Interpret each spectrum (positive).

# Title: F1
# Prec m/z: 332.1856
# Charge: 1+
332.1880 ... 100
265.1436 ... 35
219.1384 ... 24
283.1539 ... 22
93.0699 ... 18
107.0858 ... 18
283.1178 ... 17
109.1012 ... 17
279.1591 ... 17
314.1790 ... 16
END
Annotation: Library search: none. No confident formula. Small ions: 109.1012 C8H13+, 107.0858 C8H11+, 93.0699 C7H9+. tR 7.4 min.

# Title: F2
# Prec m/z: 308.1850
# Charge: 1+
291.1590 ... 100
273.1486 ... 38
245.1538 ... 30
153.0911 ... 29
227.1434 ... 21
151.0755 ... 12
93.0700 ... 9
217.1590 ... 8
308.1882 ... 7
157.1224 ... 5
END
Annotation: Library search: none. No confident formula. Small ions: 153.0911 C9H13O2+, 151.0755 C9H11O2+, 93.0700 C7H9+. tR 7.4 min.

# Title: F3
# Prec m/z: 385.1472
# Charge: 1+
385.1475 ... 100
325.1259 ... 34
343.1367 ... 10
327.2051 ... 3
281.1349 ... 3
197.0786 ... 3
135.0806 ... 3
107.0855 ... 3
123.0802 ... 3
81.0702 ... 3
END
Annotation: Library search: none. No confident formula. Small ions: 135.0806 C9H11O+, 123.0802 C8H11O+, 107.0855 C8H11+. tR 7.4 min.

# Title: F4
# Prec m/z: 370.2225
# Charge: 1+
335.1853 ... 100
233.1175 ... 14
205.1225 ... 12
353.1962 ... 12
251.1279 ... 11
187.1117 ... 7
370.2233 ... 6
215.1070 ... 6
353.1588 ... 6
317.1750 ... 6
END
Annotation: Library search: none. No confident formula. tR 7.4 min.

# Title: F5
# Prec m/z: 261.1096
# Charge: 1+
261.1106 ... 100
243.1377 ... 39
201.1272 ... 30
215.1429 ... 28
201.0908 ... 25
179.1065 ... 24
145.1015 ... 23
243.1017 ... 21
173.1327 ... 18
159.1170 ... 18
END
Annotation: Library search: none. No confident formula. Small ions: 159.1170 C12H15+, 145.1015 C11H13+. tR 7.4 min.

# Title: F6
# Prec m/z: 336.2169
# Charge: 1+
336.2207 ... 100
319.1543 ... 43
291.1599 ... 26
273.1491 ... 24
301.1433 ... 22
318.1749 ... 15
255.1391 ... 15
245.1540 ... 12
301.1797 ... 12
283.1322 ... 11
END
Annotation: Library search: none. No confident formula. tR 7.4 min.

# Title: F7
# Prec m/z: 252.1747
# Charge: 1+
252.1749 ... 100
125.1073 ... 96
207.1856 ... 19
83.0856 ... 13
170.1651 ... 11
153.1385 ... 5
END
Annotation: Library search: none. No confident formula. tR 7.5 min.

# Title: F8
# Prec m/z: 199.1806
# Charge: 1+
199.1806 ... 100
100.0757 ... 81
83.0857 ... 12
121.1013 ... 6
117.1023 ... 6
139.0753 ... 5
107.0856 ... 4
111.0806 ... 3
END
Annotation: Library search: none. No confident formula. Small ions: 117.1023 C5H13N2O+, 100.0757 C5H10NO+, 83.0857 C6H11+. tR 7.5 min.

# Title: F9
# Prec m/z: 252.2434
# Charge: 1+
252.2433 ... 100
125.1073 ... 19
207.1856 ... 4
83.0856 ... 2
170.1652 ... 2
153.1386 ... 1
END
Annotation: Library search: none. No confident formula. Small ions: 170.1652 C9H20N3+, 125.1073 C7H13N2+, 83.0856 C6H11+. tR 7.5 min.

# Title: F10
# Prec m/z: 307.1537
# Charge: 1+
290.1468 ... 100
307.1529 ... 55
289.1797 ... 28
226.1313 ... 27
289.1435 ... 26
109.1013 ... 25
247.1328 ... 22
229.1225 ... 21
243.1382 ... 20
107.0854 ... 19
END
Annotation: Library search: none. No confident formula. Small ions: 109.1013 C8H13+, 107.0854 C8H11+. tR 7.5 min.

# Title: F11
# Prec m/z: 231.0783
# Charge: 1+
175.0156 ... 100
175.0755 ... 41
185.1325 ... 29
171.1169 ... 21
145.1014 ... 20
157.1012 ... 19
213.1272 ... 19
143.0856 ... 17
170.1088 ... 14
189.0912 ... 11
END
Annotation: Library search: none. No confident formula. Small ions: 143.0856 C11H11+. tR 7.6 min.

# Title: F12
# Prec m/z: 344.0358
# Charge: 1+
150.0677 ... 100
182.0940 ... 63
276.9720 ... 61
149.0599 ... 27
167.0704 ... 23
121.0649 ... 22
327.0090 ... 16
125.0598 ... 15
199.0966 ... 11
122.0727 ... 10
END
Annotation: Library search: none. No confident formula. Small ions: 125.0598 C7H9O2+, 121.0649 C8H9O+. tR 7.6 min.

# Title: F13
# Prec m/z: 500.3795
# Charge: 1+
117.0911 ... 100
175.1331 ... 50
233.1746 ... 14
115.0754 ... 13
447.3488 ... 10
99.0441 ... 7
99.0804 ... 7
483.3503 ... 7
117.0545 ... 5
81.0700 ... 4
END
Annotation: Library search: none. No confident formula. Small ions: 117.0911 C6H13O2+, 115.0754 C6H11O2+, 99.0441 C5H7O2+. tR 7.7 min.

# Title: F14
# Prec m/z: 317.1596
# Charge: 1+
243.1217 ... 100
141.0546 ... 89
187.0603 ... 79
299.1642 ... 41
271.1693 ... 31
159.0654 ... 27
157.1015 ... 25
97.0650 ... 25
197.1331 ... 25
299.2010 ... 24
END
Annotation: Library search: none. No confident formula. Small ions: 159.0654 C7H11O4+, 141.0546 C7H9O3+, 97.0650 C6H9O+. tR 7.7 min.

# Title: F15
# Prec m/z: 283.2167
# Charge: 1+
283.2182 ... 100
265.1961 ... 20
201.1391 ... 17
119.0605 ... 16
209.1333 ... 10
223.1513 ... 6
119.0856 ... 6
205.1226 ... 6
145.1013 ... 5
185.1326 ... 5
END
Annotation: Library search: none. No confident formula. Small ions: 145.1013 C11H13+, 119.0856 C9H11+, 119.0605 C7H7N2+. tR 7.7 min.

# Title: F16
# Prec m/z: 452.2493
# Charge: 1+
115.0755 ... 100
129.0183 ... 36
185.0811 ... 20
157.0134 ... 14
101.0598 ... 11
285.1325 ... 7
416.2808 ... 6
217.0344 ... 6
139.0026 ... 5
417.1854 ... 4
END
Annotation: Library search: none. No confident formula. Small ions: 157.0134 C6H5O5+, 129.0183 C5H5O4+, 115.0755 C6H11O2+. tR 7.8 min.

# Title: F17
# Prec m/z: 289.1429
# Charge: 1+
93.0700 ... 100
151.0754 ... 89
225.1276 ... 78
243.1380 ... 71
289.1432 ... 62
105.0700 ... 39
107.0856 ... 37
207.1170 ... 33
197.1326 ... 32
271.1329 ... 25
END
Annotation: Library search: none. No confident formula. Small ions: 151.0754 C9H11O2+, 105.0700 C8H9+, 93.0700 C7H9+. tR 7.8 min.

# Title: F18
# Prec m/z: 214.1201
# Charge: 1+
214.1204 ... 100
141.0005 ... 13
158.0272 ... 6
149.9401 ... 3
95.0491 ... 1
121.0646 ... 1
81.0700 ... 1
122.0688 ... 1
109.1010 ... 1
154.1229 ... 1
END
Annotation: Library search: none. No confident formula. Small ions: 121.0646 C8H9O+, 95.0491 C6H7O+, 81.0700 C6H9+. tR 7.8 min.

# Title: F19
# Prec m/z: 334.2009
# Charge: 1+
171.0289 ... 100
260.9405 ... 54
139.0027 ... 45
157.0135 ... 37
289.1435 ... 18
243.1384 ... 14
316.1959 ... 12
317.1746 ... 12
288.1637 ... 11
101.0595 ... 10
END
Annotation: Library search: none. No confident formula. Small ions: 101.0595 C5H9O2+. tR 7.8 min.

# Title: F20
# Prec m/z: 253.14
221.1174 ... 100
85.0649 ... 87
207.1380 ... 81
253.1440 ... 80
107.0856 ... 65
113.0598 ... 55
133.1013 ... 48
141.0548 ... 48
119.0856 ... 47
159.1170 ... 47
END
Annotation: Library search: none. No confident formula. Small ions: 113.0598 C6H9O2+, 85.0649 C5H9O+. tR 7.9 min.

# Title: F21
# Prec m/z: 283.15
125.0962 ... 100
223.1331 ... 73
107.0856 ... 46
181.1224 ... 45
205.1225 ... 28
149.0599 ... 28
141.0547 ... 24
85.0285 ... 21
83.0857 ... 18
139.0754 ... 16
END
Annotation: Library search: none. No confident formula. Small ions: 125.0962 C8H13O+, 107.0856 C8H11+, 85.0285 C4H5O2+. tR 7.9 min.

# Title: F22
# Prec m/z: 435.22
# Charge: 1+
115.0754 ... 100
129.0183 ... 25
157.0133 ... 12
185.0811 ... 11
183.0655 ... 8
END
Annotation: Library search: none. No confident formula. Small ions: 157.0133 C6H5O5+, 129.0183 C5H5O4+, 115.0754 C6H11O2+. tR 8.0 min.

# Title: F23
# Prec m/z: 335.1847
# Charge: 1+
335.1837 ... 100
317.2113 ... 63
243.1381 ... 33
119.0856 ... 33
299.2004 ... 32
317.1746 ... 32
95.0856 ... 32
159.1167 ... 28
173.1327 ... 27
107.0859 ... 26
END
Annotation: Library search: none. No confident formula. Small ions: 159.1167 C12H15+, 119.0856 C9H11+, 95.0856 C7H11+. tR 8.0 min.

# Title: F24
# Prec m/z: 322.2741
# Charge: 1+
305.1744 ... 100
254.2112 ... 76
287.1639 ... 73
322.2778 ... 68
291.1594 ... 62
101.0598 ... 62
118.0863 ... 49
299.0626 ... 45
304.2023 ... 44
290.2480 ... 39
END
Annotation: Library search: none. No confident formula. Small ions: 118.0863 C5H12NO2+, 101.0598 C5H9O2+. tR 8.0 min.

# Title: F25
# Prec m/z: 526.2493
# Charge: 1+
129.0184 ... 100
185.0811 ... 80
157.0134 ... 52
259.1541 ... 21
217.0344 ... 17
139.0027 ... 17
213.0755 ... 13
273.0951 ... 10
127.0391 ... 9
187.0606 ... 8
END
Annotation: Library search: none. No confident formula. Small ions: 157.0134 C6H5O5+, 129.0184 C5H5O4+, 127.0391 C6H7O3+. tR 8.1 min.

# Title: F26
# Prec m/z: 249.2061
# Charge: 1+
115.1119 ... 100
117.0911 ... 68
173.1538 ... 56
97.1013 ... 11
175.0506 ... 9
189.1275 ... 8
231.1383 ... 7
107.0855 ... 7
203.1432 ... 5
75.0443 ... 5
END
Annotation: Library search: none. No confident formula. Small ions: 173.1538 C10H21O2+, 117.0911 C6H13O2+, 115.1119 C7H15O+. tR 8.1 min.

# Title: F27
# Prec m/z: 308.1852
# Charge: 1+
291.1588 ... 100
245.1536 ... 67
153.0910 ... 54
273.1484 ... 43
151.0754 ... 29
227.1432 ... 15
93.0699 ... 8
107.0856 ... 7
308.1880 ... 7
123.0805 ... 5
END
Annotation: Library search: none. No confident formula. Small ions: 123.0805 C8H11O+, 107.0856 C8H11+, 93.0699 C7H9+. tR 8.1 min.

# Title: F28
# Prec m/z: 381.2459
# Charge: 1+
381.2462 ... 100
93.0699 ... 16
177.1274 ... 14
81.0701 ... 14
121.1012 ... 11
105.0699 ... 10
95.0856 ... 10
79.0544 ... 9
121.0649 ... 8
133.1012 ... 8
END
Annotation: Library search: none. No confident formula. Small ions: 121.1012 C9H13+, 93.0699 C7H9+, 81.0701 C6H9+. tR 8.2 min.

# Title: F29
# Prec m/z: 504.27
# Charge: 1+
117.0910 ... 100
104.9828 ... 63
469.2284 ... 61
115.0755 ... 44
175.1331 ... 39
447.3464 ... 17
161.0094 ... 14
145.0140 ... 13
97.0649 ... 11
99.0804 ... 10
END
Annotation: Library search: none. No confident formula. Small ions: 117.0910 C6H13O2+, 115.0755 C6H11O2+, 97.0649 C6H9O+. tR 8.2 min.

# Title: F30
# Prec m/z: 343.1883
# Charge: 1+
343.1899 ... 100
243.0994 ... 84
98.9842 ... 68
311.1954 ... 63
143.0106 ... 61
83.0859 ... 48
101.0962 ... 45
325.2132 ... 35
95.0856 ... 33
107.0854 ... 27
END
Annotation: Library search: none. No confident formula. Small ions: 101.0962 C6H13O+, 95.0856 C7H11+, 83.0859 C6H11+. tR 8.2 min.

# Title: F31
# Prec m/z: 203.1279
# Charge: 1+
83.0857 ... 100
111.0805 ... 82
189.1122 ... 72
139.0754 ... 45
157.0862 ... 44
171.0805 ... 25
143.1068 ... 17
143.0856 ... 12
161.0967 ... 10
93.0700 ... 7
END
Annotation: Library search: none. No confident formula. Small ions: 157.0862 C8H13O3+, 111.0805 C7H11O+, 83.0857 C6H11+. tR 8.2 min.

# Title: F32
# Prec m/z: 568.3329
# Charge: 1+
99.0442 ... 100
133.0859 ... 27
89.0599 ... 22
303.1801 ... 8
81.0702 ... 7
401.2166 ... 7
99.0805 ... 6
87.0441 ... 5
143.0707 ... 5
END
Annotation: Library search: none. No confident formula. Small ions: 133.0859 C6H13O3+, 99.0442 C5H7O2+, 89.0599 C4H9O2+. tR 8.2 min.

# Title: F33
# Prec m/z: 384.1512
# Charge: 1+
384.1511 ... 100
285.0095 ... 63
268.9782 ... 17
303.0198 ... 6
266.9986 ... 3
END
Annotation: Reads as siloxane background ion. (p = 0.95). tR 8.3 min.

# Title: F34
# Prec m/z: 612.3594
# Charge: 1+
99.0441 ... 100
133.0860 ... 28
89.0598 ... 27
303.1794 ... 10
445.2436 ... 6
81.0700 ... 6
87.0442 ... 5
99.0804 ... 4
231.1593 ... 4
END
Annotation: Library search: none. No confident formula. Small ions: 133.0860 C6H13O3+, 99.0441 C5H7O2+, 89.0598 C4H9O2+. tR 8.3 min.

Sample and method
Source given for the study: environmental samples
Instrument: Q Exactive
Study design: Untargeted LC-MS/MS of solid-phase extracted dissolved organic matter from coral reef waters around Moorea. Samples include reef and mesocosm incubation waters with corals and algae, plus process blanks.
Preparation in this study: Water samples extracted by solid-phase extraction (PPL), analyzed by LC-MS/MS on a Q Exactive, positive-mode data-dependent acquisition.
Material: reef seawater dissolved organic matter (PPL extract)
Setting: coral reef, Moorea
Extract: solid-phase extraction (PPL)
Title: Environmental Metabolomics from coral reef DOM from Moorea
